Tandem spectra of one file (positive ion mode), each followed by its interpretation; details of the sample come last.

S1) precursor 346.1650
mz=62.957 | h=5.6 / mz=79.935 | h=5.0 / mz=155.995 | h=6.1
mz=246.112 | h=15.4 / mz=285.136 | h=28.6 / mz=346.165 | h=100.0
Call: [M+H]+ of C19H23NO5; best candidate, uncertain: COc1cccc(OC)c1OCCNCC1COc2ccccc2O1. This scan alone may not settle the call. Confidence 0.52. RT 0.8 min.
Candidates for C19H23NO5 [M+H]+, with the chance of each: 0.52 COc1cccc(OC)c1OCCNCC1COc2ccccc2O1 | 0.48 none of these
Peak assignments: 246.112: C14H16NO3+ | 285.136: C17H19NO3+• | 346.165: C19H24NO5+ (precursor)

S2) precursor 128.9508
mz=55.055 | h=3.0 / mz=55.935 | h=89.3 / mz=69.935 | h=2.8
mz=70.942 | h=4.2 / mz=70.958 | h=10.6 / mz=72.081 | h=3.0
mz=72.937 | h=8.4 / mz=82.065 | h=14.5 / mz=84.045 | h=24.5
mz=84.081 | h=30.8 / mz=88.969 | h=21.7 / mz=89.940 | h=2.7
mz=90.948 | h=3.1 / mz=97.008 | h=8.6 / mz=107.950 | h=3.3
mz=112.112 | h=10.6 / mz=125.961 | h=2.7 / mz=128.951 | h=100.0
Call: Reads as inorganic or metal-containing ion. Confidence 0.80. RT 0.8 min.

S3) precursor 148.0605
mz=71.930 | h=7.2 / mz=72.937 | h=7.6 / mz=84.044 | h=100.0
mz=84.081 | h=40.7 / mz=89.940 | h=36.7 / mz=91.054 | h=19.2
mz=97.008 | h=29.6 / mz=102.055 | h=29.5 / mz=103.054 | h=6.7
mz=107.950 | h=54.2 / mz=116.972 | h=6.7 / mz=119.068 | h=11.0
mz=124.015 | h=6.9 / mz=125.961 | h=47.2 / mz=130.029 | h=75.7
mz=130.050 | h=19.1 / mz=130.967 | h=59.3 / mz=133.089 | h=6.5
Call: Likely glutamic acid, NC(CCC(=O)O)C(=O)O (C5H9NO4, [M+H]+). Some main peaks are unassigned, so the spectrum may be mixed. RT 0.9 min.

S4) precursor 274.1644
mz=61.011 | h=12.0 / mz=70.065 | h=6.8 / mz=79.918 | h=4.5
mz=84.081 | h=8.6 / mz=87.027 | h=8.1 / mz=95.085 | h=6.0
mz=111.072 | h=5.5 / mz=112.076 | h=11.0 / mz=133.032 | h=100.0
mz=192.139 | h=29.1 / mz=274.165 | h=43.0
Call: By mass alone: 112.076 C6H10NO+, 95.085 C7H11+, 84.081 C5H10N+, 70.065 C4H8N+. Formula: undetermined. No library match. RT 0.9 min.

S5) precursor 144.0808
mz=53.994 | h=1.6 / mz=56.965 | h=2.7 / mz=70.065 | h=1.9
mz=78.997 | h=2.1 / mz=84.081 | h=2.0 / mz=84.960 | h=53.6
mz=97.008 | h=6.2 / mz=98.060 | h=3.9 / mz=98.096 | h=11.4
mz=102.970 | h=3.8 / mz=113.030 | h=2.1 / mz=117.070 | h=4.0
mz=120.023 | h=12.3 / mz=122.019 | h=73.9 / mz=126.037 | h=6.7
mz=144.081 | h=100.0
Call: By mass alone: 117.070 C9H9+. Formula: undetermined. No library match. RT 0.9 min.

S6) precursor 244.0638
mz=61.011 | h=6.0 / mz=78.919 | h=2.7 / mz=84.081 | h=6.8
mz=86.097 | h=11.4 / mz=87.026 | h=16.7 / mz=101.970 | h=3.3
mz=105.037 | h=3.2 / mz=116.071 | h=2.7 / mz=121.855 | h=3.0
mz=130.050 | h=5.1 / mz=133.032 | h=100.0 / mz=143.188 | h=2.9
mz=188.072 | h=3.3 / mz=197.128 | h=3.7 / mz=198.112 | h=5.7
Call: Ion formula probably C10H14NO4S+. This scan alone may not settle the call. Confidence 0.85. RT 0.9 min.
Peak assignments: 61.011: C2H5S+ | 84.081: C5H10N+ | 87.026: C4H7S+ | 130.050: C5H8NO3+ | 133.032: C5H9O2S+

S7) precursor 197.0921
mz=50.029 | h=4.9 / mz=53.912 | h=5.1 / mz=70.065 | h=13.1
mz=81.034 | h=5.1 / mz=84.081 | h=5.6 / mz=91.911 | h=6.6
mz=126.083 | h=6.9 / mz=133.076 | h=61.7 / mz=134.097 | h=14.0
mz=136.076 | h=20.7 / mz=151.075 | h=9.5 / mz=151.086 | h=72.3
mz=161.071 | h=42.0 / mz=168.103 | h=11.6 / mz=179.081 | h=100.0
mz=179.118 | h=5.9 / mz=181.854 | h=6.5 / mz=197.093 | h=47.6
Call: Ion C9H13N2O3+, likely [M+H]+ of C9H12N2O3; structure open. This scan alone may not settle the call. Confidence 0.72. RT 0.9 min.
Peak assignments: 70.065: C4H8N+ | 81.034: C5H5O+ | 84.081: C5H10N+ | 133.076: C8H9N2+ loss of CH2O2 + H2O | 136.076: C8H10NO+ loss of CH3NO2 | 151.086: C8H11N2O+ loss of CH2O2 | 161.071: C9H9N2O+ loss of 2 H2O | 179.081: C9H11N2O2+ loss of H2O | 197.093: C9H13N2O3+ (precursor)

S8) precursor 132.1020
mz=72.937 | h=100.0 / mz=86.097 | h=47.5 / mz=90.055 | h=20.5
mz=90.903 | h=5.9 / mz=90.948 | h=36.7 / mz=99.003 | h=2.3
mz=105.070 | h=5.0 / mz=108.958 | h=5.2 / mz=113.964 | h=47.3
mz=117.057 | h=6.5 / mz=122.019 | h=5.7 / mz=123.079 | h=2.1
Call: Ion C6H14NO2+, likely [M+H]+ of C6H13NO2; structure open. Some main peaks are unassigned, so the spectrum may be mixed. RT 0.9 min.

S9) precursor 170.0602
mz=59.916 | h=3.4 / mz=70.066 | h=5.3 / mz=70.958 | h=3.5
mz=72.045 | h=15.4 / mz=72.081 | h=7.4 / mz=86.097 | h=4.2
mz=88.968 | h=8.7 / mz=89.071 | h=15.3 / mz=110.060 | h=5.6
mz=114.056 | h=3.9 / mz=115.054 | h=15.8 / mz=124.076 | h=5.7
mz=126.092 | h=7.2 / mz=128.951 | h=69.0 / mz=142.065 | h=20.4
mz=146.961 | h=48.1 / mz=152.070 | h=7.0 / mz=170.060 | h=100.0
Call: Composition C11H8NO+; not identified further. RT 0.9 min.

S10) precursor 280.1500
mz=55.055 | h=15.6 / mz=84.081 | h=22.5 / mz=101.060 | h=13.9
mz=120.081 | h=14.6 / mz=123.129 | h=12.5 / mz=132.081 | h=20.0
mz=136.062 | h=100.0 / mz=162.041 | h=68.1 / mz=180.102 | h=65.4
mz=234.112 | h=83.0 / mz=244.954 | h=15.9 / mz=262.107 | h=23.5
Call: By mass alone: 136.062 C5H6N5+, 101.060 C5H9O2+, 84.081 C5H10N+, 55.055 C4H7+. Formula: undetermined. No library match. RT 0.9 min.

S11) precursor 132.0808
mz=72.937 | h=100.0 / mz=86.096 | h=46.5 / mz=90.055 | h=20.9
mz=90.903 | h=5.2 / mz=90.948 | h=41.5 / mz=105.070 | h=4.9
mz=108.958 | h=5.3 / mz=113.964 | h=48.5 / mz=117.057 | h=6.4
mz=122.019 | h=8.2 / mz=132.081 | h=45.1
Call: Ion formula probably C9H10N+. Some main peaks are unassigned, so the spectrum may be mixed. RT 0.9 min.

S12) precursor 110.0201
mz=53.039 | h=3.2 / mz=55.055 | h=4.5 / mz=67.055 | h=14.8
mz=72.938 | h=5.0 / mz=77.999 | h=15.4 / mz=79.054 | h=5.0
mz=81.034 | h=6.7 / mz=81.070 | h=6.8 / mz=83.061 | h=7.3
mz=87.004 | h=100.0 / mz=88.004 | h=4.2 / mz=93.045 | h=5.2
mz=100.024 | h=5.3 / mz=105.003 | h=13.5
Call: Reads as magnesium adduct ion (MgC2H4N3O+). This scan alone may not settle the call. Confidence 0.90. RT 0.9 min.

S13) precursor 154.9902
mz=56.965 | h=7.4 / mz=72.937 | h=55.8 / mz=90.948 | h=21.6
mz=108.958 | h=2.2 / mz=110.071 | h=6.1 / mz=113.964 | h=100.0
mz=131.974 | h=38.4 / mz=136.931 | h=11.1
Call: Reads as inorganic or metal-containing ion. Confidence 0.80. RT 0.9 min.

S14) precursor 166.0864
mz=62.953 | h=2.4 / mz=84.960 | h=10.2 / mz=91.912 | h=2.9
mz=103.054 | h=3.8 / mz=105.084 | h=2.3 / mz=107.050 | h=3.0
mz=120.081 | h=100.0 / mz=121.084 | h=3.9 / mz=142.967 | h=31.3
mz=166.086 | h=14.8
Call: Ion C9H12NO2+, likely [M+H]+ of C9H11NO2; structure open. This scan alone may not settle the call. Confidence 0.90. RT 1.0 min.
Candidates for C9H11NO2 [M+H]+, with the chance of each: 0.10 Atrolactamide, CC(O)(C(N)=O)c1ccccc1 | 0.90 none of these
Peak assignments: 120.081: C8H10N+ loss of CH2O2 | 166.086: C9H12NO2+ (precursor)

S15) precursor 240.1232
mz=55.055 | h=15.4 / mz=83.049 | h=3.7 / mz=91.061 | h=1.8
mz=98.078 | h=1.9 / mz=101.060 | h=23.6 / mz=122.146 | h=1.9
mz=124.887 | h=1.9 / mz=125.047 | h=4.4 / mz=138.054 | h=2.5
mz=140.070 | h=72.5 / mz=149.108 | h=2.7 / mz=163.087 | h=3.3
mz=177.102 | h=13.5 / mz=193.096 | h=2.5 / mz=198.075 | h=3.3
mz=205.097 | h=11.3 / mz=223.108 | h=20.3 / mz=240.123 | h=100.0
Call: Ion formula probably C12H18NO4+. Confidence 0.55. RT 1.0 min.
Peak assignments: 55.055: C4H7+ | 83.049: C5H7O+ | 101.060: C5H9O2+ | 140.070: C7H10NO2+ | 240.123: C12H18NO4+ (precursor)

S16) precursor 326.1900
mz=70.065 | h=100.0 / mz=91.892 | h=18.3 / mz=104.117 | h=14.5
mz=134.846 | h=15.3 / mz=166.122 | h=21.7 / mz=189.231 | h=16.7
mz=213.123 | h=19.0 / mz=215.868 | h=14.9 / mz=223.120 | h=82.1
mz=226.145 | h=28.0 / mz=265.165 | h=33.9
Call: By mass alone: 166.122 C10H16NO+, 70.065 C4H8N+. Formula: undetermined. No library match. RT 1.0 min.

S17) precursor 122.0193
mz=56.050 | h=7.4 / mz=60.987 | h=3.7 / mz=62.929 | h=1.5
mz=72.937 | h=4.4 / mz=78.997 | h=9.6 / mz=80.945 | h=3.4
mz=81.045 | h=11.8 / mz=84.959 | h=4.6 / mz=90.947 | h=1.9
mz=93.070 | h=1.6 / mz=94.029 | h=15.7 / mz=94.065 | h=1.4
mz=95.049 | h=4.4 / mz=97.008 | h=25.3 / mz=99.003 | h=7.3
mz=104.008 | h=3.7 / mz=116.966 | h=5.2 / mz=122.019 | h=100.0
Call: Losses from the precursor: H2O to 104.008. Formula: undetermined. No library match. RT 1.1 min.

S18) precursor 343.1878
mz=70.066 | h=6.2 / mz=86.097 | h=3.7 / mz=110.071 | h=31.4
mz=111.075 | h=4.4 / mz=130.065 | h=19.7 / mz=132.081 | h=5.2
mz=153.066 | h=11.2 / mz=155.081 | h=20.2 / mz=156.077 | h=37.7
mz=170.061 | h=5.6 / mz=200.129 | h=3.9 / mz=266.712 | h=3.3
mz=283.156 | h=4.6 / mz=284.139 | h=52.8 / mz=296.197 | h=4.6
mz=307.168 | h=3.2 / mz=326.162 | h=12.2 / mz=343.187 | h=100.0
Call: Tentatively NC(N)=NCCCC1NC(=O)C(Cc2c[nH]c3ccccc23)NC1=O or a related isomer (C17H22N6O2, [M+H]+). Likely class: Indoles and derivatives. Confidence 0.52. RT 1.1 min.
Candidates for C17H22N6O2 [M+H]+, with the chance of each: 0.52 NC(N)=NCCCC1NC(=O)C(Cc2c[nH]c3ccccc23)NC1=O | 0.48 none of these
Peak assignments: 70.066: C4H8N+ | 86.097: C5H12N+ | 110.071: C5H8N3+ | 130.065: C9H8N+ | 132.081: C9H10N+ | 153.066: C7H9N2O2+ | 155.081: C7H11N2O2+ | 156.077: C6H10N3O2+ | 170.061: C11H8NO+ | 283.156: C16H19N4O+ loss of CH4N2O | 284.139: C16H18N3O2+ loss of CH5N3 | 326.162: C17H20N5O2+ loss of NH3 | 343.187: C17H23N6O2+ (precursor)

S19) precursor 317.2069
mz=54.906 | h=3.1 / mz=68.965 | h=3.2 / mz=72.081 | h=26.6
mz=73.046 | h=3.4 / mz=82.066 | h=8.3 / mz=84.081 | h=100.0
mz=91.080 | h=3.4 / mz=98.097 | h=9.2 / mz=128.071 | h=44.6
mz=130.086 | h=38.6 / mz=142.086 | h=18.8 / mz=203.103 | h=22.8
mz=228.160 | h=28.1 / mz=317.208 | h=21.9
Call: Ion C15H29N2O5+, likely [M+H]+ of C15H28N2O5; structure open. Likely class: Carboxylic acids and derivatives. Confidence 0.86. RT 1.1 min.
Peak assignments: 72.081: C4H10N+ | 82.066: C5H8N+ | 84.081: C5H10N+ | 98.097: C6H12N+ | 128.071: C6H10NO2+ | 130.086: C6H12NO2+ | 142.086: C7H12NO2+ | 203.103: C8H15N2O4+ | 228.160: C12H22NO3+ loss of C3H7NO2 | 317.208: C15H29N2O5+ (precursor)

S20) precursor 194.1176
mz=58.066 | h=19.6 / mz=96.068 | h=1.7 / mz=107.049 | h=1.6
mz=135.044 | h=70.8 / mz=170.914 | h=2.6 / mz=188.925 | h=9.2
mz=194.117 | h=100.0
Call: Tentatively (4-carboxyphenyl)methyl-trimethylazanium, C[N+](C)(C)Cc1ccc(C(=O)O)cc1 or a related isomer (C11H16NO2, [M]+). Confidence 0.52. RT 1.1 min.
Candidates for C11H16NO2 [M]+, with the chance of each: 0.50 (4-carboxyphenyl)methyl-trimethylazanium, C[N+](C)(C)Cc1ccc(C(=O)O)cc1 | 0.06 (3-carboxyphenyl)methyl-trimethylazanium, C[N+](C)(C)Cc1cccc(C(=O)O)c1 | 0.44 none of these
Peak assignments: 58.066: C3H8N+ | 135.044: C8H7O2+ loss of C3H9N | 194.117: C11H16NO2+ (precursor)

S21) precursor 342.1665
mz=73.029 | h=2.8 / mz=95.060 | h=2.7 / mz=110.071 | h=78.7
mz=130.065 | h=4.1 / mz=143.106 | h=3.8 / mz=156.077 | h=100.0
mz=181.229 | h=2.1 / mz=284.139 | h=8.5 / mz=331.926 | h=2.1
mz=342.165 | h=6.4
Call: Ion formula probably C15H24N3O6+. This scan alone may not settle the call. Confidence 0.68. RT 1.1 min.
Peak assignments: 110.071: C5H8N3+ | 130.065: C9H8N+ | 156.077: C6H10N3O2+ | 342.165: C15H24N3O6+ (precursor)

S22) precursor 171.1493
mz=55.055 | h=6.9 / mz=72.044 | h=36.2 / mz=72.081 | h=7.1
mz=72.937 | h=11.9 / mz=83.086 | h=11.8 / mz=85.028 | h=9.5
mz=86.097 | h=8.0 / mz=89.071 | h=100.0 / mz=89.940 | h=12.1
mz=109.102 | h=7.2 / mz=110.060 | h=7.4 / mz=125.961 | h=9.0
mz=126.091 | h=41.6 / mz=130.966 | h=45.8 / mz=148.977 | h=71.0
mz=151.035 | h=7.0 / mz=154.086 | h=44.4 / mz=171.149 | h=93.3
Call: [M+H]+ of C9H18N2O; best candidate, uncertain: 3-Cyclohexyl-1,1-dimethylurea, CN(C)C(=O)NC1CCCCC1. Confidence 0.56. RT 1.2 min.
Candidates for C9H18N2O [M+H]+, with the chance of each: 0.56 3-Cyclohexyl-1,1-dimethylurea, CN(C)C(=O)NC1CCCCC1 | 0.44 none of these
Peak assignments: 55.055: C4H7+ | 72.044: C3H6NO+ loss of C6H13N | 72.081: C4H10N+ loss of C5H9NO | 83.086: C6H11+ loss of C3H8N2O | 86.097: C5H12N+ loss of C4H7NO | 89.071: C3H9N2O+ loss of C6H10 | 109.102: C8H13+ loss of CH6N2O | 126.091: C7H12NO+ loss of C2H7N | 171.149: C9H19N2O+ (precursor)

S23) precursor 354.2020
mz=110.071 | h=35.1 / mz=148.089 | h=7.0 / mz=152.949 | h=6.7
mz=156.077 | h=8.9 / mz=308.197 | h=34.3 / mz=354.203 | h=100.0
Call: Ion C17H28N3O5+, likely [M+H]+ of C17H27N3O5; structure open. Confidence 0.89. RT 1.2 min.
Candidates for C17H27N3O5 [M+H]+, with the chance of each: 0.19 O=C(O)CCCCCCCCCC(=O)NC(Cc1cnc[nH]1)C(=O)O (in silico) | 0.81 none of these
Peak assignments: 110.071: C5H8N3+ | 148.089: C10H12O+• | 156.077: C6H10N3O2+ | 308.197: C16H26N3O3+ loss of CH2O2 | 354.203: C17H28N3O5+ (precursor)

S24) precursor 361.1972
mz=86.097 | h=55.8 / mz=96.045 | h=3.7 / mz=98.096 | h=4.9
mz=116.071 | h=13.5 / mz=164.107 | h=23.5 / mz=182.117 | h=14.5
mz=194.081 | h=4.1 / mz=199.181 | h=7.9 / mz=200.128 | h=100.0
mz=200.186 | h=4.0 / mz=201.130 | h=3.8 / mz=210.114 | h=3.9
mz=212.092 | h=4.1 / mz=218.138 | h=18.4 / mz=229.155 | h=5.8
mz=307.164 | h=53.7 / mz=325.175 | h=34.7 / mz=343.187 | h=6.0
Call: Ion C16H29N2O7+, likely [M+H]+ of C16H28N2O7; structure open. Likely class: Carboxylic acids and derivatives. Confidence 0.77. RT 1.3 min.
Peak assignments: 86.097: C5H12N+ | 98.096: C6H12N+ | 116.071: C5H10NO2+ | 164.107: C10H14NO+ | 182.117: C10H16NO2+ | 194.081: C10H12NO3+ | 199.181: C11H23N2O+ | 200.128: C10H18NO3+ | 212.092: C10H14NO4+ | 218.138: C10H20NO4+ | 229.155: C11H21N2O3+ | 307.164: C16H23N2O4+ loss of 3 H2O | 325.175: C16H25N2O5+ loss of 2 H2O | 343.187: C16H27N2O6+ loss of H2O

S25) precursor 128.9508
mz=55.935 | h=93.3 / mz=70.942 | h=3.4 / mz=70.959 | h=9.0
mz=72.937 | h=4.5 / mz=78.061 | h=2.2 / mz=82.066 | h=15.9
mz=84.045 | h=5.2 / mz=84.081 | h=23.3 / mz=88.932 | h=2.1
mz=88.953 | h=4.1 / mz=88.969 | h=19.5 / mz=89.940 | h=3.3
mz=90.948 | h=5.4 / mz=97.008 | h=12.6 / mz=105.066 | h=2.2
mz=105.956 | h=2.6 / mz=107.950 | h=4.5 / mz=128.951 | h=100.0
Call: Reads as inorganic or metal-containing ion. Confidence 0.80. RT 1.3 min.

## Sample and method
Source: Mus musculus
Acquired on: Q Exactive
Sample: time: necropsy; method: C18 reverse phase, positive mode, Q Exactive; latitude and longitude as deposited: 42.06 N, 87.67 W; material: stool; extract: methanol-water (1:1); strain: C57BL/6N; treatment: BBS (control); sleep: sleep deprivation
Study: ONR Primary - Stool
Accession: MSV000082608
